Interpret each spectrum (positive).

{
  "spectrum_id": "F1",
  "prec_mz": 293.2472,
  "ms2": [[67.055,84,"C5H7+"],[69.071,18,"C5H9+"],[79.055,13,"C6H7+"],[81.071,100,"C6H9+"],[83.086,13,"C6H11+"],[93.070,20,"C7H9+"],[95.086,86,"C7H11+ (loss of C12H22O2)"],[109.101,55,"C8H13+ (loss of C11H20O2)"],[121.101,12,"C9H13+ (loss of C10H20O2)"],[123.117,28,"C9H15+ (loss of C10H18O2)"],[135.117,12,"C10H15+ (loss of C9H18O2)"],[261.221,12,"C18H29O+ (loss of CH4O)"],[275.200,11],[293.247,49,"C19H33O2+ (precursor)"]]
}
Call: A weak lead: FA 18:3 methyl ester, C19H32O2, [M+H]+. Estimated probability 0.59. Energy setting: 27.5.

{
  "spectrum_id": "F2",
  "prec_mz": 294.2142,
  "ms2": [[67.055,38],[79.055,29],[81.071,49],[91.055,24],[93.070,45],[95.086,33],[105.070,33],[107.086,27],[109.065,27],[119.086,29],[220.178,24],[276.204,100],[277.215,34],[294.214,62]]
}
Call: Losses from the precursor: H2O to 276.204. Small ions: 95.086 C7H11+, 93.070 C7H9+, 91.055 C7H7+, 81.071 C6H9+, 79.055 C6H7+, 67.055 C5H7+. Commonly read as 91.055 (benzyl or tropylium), though other structures fit. Energy setting: 27.5.

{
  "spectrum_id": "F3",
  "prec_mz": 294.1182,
  "ms2": [[86.061,24,"C4H8NO+"],[87.045,42,"C4H7O2+"],[96.045,18,"C5H6NO+ (loss of C6H14O7)"],[98.061,57,"C5H8NO+ (loss of C6H12O7)"],[111.044,100,"C6H7O2+ (loss of C5H13NO6)"],[116.071,5,"C5H10NO2+ (loss of C6H10O6)"],[128.071,19,"C6H10NO2+ (loss of C5H10O6)"],[164.070,20,"C9H10NO2+ (loss of C2H10O6)"],[172.060,9,"C7H10NO4+ (loss of C4H10O4)"],[182.081,25,"C9H12NO3+ (loss of C2H8O5)"],[240.086,11,"C11H14NO5+ (loss of 3 H2O)"],[258.097,36,"C11H16NO6+ (loss of 2 H2O)"],[276.108,93,"C11H18NO7+ (loss of H2O)"],[294.118,67,"C11H20NO8+ (precursor)"]]
}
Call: Tentative composition C11H20NO8+. Estimated probability 0.70. Energy setting: 27.5.

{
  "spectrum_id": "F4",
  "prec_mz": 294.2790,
  "ms2": [[55.055,13,"C4H7+"],[57.071,18,"C4H9+"],[67.055,11,"C5H7+"],[69.071,24,"C5H9+"],[71.086,12,"C5H11+"],[81.071,18,"C6H9+"],[83.086,12,"C6H11+"],[95.086,26,"C7H11+ (loss of C12H25NO)"],[97.102,11,"C7H13+ (loss of C12H23NO)"],[98.061,10,"C5H8NO+ (loss of C14H28)"],[109.102,16,"C8H13+ (loss of C11H23NO)"],[112.076,13,"C6H10NO+ (loss of C13H26)"],[277.217,22],[294.279,100,"C19H36NO+ (precursor)"]]
}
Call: Tentative composition C19H36NO+. The call may need more than this one scan. Estimated probability 0.59. Energy setting: 27.5.

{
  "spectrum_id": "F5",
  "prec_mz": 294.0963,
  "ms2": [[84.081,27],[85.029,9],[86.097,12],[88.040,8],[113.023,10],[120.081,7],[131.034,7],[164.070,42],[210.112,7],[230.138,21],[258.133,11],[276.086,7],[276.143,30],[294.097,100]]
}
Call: Losses from the precursor: H2O to 276.086. Small ions: 131.034 C5H7O4+, 120.081 C8H10N+, 113.023 C5H5O3+, 88.040 C3H6NO2+, 86.097 C5H12N+, 85.029 C4H5O2+, 84.081 C5H10N+. Commonly read as 120.081 (phenylalanine immonium), 86.097 (leucine or isoleucine immonium), 84.081 (lysine or pipecolate immonium), though other structures fit. Energy setting: 27.5.

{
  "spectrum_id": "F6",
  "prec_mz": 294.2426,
  "ms2": [[67.055,41,"C5H7+"],[79.055,29,"C6H7+"],[81.071,56,"C6H9+"],[93.070,56,"C7H9+"],[95.086,52,"C7H11+ (loss of C11H21NO2)"],[107.086,48,"C8H11+ (loss of C10H21NO2)"],[109.102,28,"C8H13+ (loss of C10H19NO2)"],[119.086,26,"C9H11+ (loss of C9H21NO2)"],[121.101,43,"C9H13+ (loss of C9H19NO2)"],[133.101,30,"C10H13+ (loss of C8H19NO2)"],[187.148,31],[259.205,24,"C18H27O+ (loss of H2O + NH3)"],[277.216,100,"C18H29O2+ (loss of NH3)"],[294.243,50,"C18H32NO2+ (precursor)"]]
}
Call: Tentative composition C18H32NO2+. Estimated probability 0.59. Energy setting: 27.5.

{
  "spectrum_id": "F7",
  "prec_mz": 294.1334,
  "ms2": [[70.066,87,"C4H8N+"],[99.044,5,"C5H7O2+ (loss of C10H13NO3)"],[119.049,9,"C8H7O+ (loss of C7H13NO4)"],[123.044,19,"C7H7O2+ (loss of C8H13NO3)"],[128.071,8,"C6H10NO2+ (loss of C9H10O3)"],[130.086,81,"C6H12NO2+ (loss of C9H8O3)"],[147.044,8,"C9H7O2+ (loss of C6H13NO3)"],[164.071,21,"C9H10NO2+ (loss of C6H10O3)"],[165.054,9,"C9H9O3+ (loss of C6H11NO2)"],[230.137,4],[276.146,6],[294.133,100,"C15H20NO5+ (precursor)"]]
}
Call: Ion C15H20NO5+, likely [M+H]+ of C15H19NO5; structure open. Class: Carboxylic acids and derivatives. Estimated probability 0.90. Energy setting: 27.5.

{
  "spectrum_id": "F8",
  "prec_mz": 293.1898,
  "ms2": [[67.055,5,"C5H7+"],[79.055,4,"C6H7+"],[81.071,8,"C6H9+"],[93.070,5,"C7H9+"],[95.086,6,"C7H11+ (loss of C14H14O)"],[107.086,9,"C8H11+ (loss of C13H14O)"],[119.086,4,"C9H11+ (loss of C12H14O)"],[123.080,5,"C8H11O+ (loss of C13H14)"],[142.078,5],[149.096,5,"C10H13O+ (loss of C11H12)"],[157.101,100,"C12H13+ (loss of C9H12O)"],[171.116,4,"C13H15+ (loss of C8H10O)"],[275.201,13],[293.189,85,"C21H25O+ (precursor)"]]
}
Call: Tentative composition C21H25O+. Estimated probability 0.67. Energy setting: 27.5.

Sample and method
Species named by the depositors: Coptis chinensis
Mass spectrometer: Q Exactive
Study: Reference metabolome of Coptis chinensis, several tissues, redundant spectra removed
